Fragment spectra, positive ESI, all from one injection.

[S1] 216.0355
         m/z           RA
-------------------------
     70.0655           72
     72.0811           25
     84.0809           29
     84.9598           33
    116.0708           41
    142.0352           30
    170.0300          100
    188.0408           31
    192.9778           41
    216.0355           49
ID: Precursor loses CO to 188.0408, CH2O2 to 170.0300, C2H2O3 to 142.0352. No formula scored well. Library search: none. RT 0.3 min.

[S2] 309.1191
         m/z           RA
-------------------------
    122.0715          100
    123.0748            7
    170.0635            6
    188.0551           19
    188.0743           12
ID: Small ions: 122.0715 C6H8N3+. Tentative formulas, best first: C13H17N4O5+ (69% of fragment height). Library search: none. RT 0.3 min.

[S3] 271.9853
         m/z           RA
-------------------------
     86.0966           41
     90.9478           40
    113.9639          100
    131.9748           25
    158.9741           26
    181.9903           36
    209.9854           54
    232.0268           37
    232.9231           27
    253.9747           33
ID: Precursor loses H2O to 253.9747. No formula scored well. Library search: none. RT 0.4 min.

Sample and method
Organism or sample type: Homo sapiens
Acquired on: Q Exactive
Study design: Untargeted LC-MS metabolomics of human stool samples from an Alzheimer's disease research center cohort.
This injection: material: stool
Study: U19 Stanford ADRC Samples
Tags: metabolomics, stool samples
